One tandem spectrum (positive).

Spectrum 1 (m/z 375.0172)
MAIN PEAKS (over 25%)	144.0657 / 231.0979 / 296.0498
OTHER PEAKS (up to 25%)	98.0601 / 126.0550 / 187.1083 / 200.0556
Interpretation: Small ions: 144.0657 C6H10NO3+, 126.0550 C6H8NO2+, 98.0601 C5H8NO+. RT 4.7 min.

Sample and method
Source given for the study: environmental samples
Mass spectrometer: Q Exactive
Study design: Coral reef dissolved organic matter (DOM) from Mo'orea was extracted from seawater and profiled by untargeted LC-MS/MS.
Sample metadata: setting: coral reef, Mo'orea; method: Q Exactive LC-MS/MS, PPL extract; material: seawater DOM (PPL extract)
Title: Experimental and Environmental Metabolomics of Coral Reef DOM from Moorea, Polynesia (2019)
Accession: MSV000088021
